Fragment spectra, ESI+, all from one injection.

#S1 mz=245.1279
127.034 <0.04>
114.031 <0.06>
103.052 <0.23>
91.057 <0.04>
90.029 <0.05>
78.039 <0.05>
77.038 <0.39> C6H5+ (loss of C8H12N2O2)
71.065 <0.09>
71.036 <0.04>
70.064 <1.00> C4H8N+ (loss of C10H9NO2)
68.045 <0.06>
67.025 <0.03>
56.048 <0.05> C3H6N+ (loss of C11H11NO2)
51.021 <0.04>
What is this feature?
Ion C14H17N2O2+, likely [M+H]+ of C14H16N2O2; structure open. A better scan would help confirm this. Confidence 0.81. Elutes at 1.4 min.

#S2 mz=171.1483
128.058 <0.41>
115.051 <0.22>
91.052 <1.00> C7H7+ (loss of C2H12N2O)
89.039 <0.41> C7H5+ (loss of C2H14N2O)
79.007 <0.25>
76.030 <0.55>
73.047 <0.18>
72.040 <0.15>
65.024 <0.63>
57.984 <0.41>
56.014 <0.63> C2H2NO+ (loss of C7H17N)
53.037 <0.29> C4H5+ (loss of C5H14N2O)
51.022 <0.76> C4H3+ (loss of C5H16N2O)
50.014 <0.48>
What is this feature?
Ion C9H19N2O+, likely [M+H]+ of C9H18N2O; structure open. A better scan would help confirm this. Confidence 0.86. Elutes at 1.6 min.

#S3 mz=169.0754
140.048 <0.13> C10H6N+ (loss of CH3N)
115.051 <0.35>
114.042 <0.11>
113.037 <0.30> C9H5+ (loss of C2H4N2)
89.038 <0.72> C7H5+ (loss of C4H4N2)
88.027 <0.14>
87.022 <0.11>
77.037 <0.10> C6H5+ (loss of C5H4N2)
75.021 <0.10>
74.014 <0.10>
65.037 <0.42>
63.022 <1.00> C5H3+ (loss of C6H6N2)
62.015 <0.22>
51.022 <0.15> C4H3+ (loss of C7H6N2)
Which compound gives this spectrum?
[M+H]+ of C11H8N2; best candidate, uncertain: Norharman, c1ccc2c(c1)[nH]c1cnccc12. Confidence 0.53. Elutes at 1.5 min.
Candidates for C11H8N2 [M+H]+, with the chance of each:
Norharman, c1ccc2c(c1)[nH]c1cnccc12 (0.53)
C1=Cc2c[nH]c3cccc(c23)C=N1 (0.04)
none of these (0.43)

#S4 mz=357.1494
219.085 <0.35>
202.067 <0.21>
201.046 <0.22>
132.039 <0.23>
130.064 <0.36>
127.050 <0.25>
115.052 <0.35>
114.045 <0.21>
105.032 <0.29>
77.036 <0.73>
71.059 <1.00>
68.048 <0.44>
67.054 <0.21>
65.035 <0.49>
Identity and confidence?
By mass alone: 71.059 C3H7N2+, 67.054 C5H7+. Elutes at 1.4 min.

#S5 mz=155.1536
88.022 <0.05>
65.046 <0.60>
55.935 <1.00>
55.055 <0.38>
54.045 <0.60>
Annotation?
Composition C9H19N2+; not identified further. A better scan would help confirm this. Much of the strong signal is not assigned to this ion. Elutes at 1.0 min.

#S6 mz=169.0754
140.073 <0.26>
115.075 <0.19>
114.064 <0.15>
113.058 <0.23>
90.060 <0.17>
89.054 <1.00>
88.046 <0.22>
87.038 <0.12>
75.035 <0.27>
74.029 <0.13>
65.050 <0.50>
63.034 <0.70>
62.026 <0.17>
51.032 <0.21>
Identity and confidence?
Composition C11H9N2+; not identified further. A better scan would help confirm this. Much of the strong signal is not assigned to this ion. Elutes at 1.1 min.

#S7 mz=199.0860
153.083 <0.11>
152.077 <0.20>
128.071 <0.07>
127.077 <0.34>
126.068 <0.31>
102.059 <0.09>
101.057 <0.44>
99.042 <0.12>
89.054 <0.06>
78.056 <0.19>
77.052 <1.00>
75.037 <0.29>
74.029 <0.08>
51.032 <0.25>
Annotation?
Composition C12H11N2O+; not identified further. A better scan would help confirm this. Much of the strong signal is not assigned to this ion. Elutes at 1.1 min.

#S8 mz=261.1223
107.048 <0.18> C7H7O+ (loss of C7H10N2O2)
92.052 <0.06>
91.053 <0.28> C7H7+ (loss of C7H10N2O3)
79.053 <0.06> C6H7+ (loss of C8H10N2O3)
78.043 <0.07>
77.039 <1.00> C6H5+ (loss of C8H12N2O3)
75.023 <0.06>
70.063 <0.76> C4H8N+ (loss of C10H9NO3)
68.049 <0.08> C4H6N+ (loss of C10H11NO3)
66.040 <0.08>
65.037 <0.18> C5H5+ (loss of C9H12N2O3)
55.017 <0.11> C3H3O+
53.036 <0.11>
51.022 <0.06> C4H3+
Which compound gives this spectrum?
[M+H]+ of C14H16N2O3; probably cyclo(tyrosyl-prolyl), O=C1NC(Cc2ccc(O)cc2)C(=O)N2CCCC12 or a near isomer. Confidence 0.89. Elutes at 1.0 min.
Candidates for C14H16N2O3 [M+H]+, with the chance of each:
cyclo(tyrosyl-prolyl), O=C1NC(Cc2ccc(O)cc2)C(=O)N2CCCC12 (0.89)
none of these (0.11)

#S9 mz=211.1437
87.025 <0.04>
82.058 <0.03>
80.049 <0.07> C5H6N+ (loss of C6H13NO2)
71.067 <0.14>
70.065 <1.00> C4H8N+ (loss of C7H11NO2)
69.049 <0.03>
68.048 <0.22> C4H6N+ (loss of C7H13NO2)
67.040 <0.03>
65.037 <0.04>
58.063 <0.04>
57.022 <0.04>
56.043 <0.05>
54.036 <0.05>
53.038 <0.04>
Annotation?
Tentatively Cyclo(proline-leucine), CC(C)CC1NC(=O)C2CCCN2C1=O or a related isomer (C11H18N2O2, [M+H]+). Class: Carboxylic acids and derivatives. A better scan would help confirm this. Confidence 0.54. Elutes at 1.2 min.
Candidates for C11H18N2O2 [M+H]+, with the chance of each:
Cyclo(proline-leucine), CC(C)CC1NC(=O)C2CCCN2C1=O (0.54)
none of these (0.46)

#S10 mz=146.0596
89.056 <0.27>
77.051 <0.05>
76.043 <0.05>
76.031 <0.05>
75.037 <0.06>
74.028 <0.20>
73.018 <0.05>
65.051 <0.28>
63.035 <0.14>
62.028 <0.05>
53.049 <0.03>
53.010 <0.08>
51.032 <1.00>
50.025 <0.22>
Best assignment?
Composition C9H8NO+; not identified further. A better scan would help confirm this. Much of the strong signal is not assigned to this ion. Elutes at 1.1 min.

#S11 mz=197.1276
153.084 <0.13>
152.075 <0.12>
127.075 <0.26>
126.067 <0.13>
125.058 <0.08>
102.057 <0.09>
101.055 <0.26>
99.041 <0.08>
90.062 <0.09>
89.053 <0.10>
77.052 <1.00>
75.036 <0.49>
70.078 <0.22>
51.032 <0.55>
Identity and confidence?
Best ion formula, uncertain: C10H17N2O2+. A better scan would help confirm this. Much of the strong signal is not assigned to this ion. Elutes at 1.1 min.

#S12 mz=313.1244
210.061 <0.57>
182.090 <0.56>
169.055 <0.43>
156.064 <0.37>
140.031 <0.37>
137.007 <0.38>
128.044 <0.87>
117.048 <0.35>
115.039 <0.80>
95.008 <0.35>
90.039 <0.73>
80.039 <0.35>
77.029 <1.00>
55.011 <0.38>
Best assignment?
Unknown. Elutes at 1.5 min.

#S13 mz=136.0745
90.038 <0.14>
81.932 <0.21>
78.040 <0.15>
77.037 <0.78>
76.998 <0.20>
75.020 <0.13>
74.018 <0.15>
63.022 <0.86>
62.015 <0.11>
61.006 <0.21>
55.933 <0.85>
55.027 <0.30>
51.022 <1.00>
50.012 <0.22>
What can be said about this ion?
Best ion formula, uncertain: C8H10NO+. Much of the strong signal is not assigned to this ion. Elutes at 1.0 min.

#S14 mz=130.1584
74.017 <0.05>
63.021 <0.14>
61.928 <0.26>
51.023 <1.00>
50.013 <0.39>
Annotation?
Composition C8H20N+; not identified further. Elutes at 1.1 min.

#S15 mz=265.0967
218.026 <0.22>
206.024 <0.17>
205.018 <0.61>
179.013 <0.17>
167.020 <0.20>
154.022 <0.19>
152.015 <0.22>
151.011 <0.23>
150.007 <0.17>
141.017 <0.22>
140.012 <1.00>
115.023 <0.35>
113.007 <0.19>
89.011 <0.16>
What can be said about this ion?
Best ion formula, uncertain: C16H13N2O2+. A better scan would help confirm this. Much of the strong signal is not assigned to this ion. Elutes at 1.3 min.

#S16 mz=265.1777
155.078 <0.25>
139.049 <0.18>
115.053 <0.25> C9H7+ (loss of C7H18O3)
107.047 <0.19> C7H7O+ (loss of C9H18O2)
105.068 <0.19> C8H9+ (loss of C8H16O3)
91.053 <0.52> C7H7+ (loss of C9H18O3)
79.054 <0.43> C6H7+ (loss of C10H18O3)
77.037 <1.00> C6H5+ (loss of C10H20O3)
71.070 <0.19>
68.057 <0.20>
67.054 <0.22> C5H7+ (loss of C11H18O3)
55.054 <0.64> C4H7+
53.036 <0.26>
51.023 <0.19> C4H3+
Best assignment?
Best ion formula, uncertain: C16H25O3+. Confidence 0.79. Elutes at 1.7 min.

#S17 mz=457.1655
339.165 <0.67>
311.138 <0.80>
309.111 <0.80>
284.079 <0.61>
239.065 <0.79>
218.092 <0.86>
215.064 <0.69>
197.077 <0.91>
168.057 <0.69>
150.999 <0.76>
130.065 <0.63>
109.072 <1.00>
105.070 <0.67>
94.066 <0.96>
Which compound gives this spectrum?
By mass alone: 130.065 C9H8N+, 105.070 C8H9+, 94.066 C6H8N+. Often a marker: 130.065 (indole methylene); isomers are possible. Elutes at 1.6 min.

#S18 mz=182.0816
154.061 <0.24>
152.043 <0.24>
128.048 <0.40> C9H6N+ (loss of 3 H2O)
127.052 <0.50>
125.035 <0.48>
102.045 <0.22>
102.032 <0.36>
101.038 <0.23> C8H5+ (loss of CH7NO3)
82.026 <0.33>
77.038 <0.75> C6H5+ (loss of C3H7NO3)
76.031 <0.49>
75.024 <0.25>
63.021 <0.33>
51.022 <1.00> C4H3+ (loss of C5H9NO3)
Identity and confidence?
Best ion formula, uncertain: C9H12NO3+. Confidence 0.57. Elutes at 1.4 min.

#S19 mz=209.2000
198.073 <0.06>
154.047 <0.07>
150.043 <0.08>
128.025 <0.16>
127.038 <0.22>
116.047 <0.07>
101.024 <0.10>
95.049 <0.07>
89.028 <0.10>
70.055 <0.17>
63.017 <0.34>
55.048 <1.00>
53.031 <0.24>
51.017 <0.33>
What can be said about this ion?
Composition C13H25N2+; not identified further. A better scan would help confirm this. Much of the strong signal is not assigned to this ion. Elutes at 1.6 min.

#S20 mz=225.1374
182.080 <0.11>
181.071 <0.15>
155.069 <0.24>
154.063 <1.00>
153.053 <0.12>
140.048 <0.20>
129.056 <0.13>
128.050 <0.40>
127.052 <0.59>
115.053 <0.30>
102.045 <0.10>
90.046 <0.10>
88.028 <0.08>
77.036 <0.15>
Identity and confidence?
Ion C15H17N2+, likely [M+H]+ of C15H16N2; structure open. Much of the strong signal is not assigned to this ion. Elutes at 1.5 min.

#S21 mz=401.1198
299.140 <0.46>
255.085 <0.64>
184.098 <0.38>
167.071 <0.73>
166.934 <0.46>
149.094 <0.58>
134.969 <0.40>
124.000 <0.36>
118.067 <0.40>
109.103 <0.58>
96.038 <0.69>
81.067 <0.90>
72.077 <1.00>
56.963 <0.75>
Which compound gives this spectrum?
Unassigned. Elutes at 1.6 min.

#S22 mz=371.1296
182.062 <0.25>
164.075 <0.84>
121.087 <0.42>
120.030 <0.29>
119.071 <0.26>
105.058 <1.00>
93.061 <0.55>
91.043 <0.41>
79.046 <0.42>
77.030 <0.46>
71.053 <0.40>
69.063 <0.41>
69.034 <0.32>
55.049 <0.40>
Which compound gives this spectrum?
Best ion formula, uncertain: C16H20N4NaO5+. Another ion of the same compound would help confirm this. Elutes at 1.4 min.

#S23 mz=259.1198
154.061 <0.35>
153.056 <0.19>
140.046 <0.20>
128.052 <0.42>
127.052 <1.00> C10H7+ (loss of C8H8N2)
126.044 <0.25>
115.053 <0.28> C9H7+ (loss of C9H8N2)
113.036 <0.18>
102.041 <0.21>
101.037 <0.14> C8H5+ (loss of C10H10N2)
93.066 <0.17>
91.054 <0.55> C7H7+ (loss of C11H8N2)
77.039 <0.53> C6H5+ (loss of C12H10N2)
65.038 <0.37> C5H5+ (loss of C13H10N2)
What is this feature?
Ion C18H15N2+, likely [M+H]+ of C18H14N2; structure open. A better scan would help confirm this. Confidence 0.82. Elutes at 1.6 min.
Candidates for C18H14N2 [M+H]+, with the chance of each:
1-benzyl-9H-pyrido[3,4-b]indole, c1ccc(Cc2nccc3c2[nH]c2ccccc23)cc1 (0.07)
Marinoquinoline C, c1ccc(Cc2nc3ccccc3c3cc[nH]c23)cc1 (0.03)
none of these (0.90)

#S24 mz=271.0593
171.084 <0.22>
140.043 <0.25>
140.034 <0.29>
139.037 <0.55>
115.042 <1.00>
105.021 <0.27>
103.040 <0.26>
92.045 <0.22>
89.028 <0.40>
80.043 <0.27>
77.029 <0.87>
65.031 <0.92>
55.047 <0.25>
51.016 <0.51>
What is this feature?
Composition C15H11O5+; not identified further. A better scan would help confirm this. Much of the strong signal is not assigned to this ion. Elutes at 1.4 min.

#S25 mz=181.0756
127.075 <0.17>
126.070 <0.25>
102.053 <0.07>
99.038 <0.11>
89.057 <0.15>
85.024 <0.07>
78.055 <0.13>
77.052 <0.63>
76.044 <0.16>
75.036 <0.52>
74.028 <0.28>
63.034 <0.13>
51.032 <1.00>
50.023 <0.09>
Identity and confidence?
Composition C12H9N2+; not identified further. A better scan would help confirm this. Much of the strong signal is not assigned to this ion. Elutes at 1.1 min.

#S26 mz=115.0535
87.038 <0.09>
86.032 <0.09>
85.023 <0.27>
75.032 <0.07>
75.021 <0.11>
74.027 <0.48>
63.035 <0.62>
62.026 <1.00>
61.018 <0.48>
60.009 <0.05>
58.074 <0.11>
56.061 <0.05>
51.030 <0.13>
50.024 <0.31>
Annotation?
Best ion formula, uncertain: C9H7+. Possibly formed in the source. Much of the strong signal is not assigned to this ion. Elutes at 1.1 min.

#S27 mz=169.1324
115.057 <0.21>
114.043 <0.52>
114.030 <0.23>
89.037 <0.37> C7H5+ (loss of C2H12N2O)
87.020 <0.21>
78.044 <0.36>
78.032 <0.24> C5H4N+ (loss of C4H13NO)
75.021 <0.20>
70.065 <1.00> C4H8N+ (loss of C5H9NO)
63.022 <0.36> C5H3+ (loss of C4H14N2O)
62.012 <0.19>
57.055 <0.31>
56.979 <0.21>
51.023 <0.70> C4H3+ (loss of C5H14N2O)
Which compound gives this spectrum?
Best ion formula, uncertain: C9H17N2O+. Another ion of the same compound would help confirm this. Confidence 0.77. Elutes at 1.1 min.

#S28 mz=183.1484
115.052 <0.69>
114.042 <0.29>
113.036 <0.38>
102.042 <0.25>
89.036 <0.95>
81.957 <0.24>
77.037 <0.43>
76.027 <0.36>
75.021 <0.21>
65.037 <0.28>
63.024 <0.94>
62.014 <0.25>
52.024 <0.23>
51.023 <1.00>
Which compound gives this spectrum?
Best ion formula, uncertain: C10H19N2O+. A better scan would help confirm this. Much of the strong signal is not assigned to this ion. Elutes at 1.2 min.

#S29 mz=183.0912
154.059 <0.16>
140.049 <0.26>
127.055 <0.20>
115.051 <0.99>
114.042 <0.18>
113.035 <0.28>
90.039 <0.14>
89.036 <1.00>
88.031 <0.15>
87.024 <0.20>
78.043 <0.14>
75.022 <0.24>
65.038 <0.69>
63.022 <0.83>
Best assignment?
Composition C12H11N2+; not identified further. A better scan would help confirm this. Much of the strong signal is not assigned to this ion. Elutes at 1.2 min.

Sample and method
Organism or sample type: Antarctic bacteria
MS platform: Agilent QTOF
Preparation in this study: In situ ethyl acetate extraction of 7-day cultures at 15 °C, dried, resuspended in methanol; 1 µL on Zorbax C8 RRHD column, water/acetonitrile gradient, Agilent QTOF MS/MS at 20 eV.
Medium: ISP2
Study: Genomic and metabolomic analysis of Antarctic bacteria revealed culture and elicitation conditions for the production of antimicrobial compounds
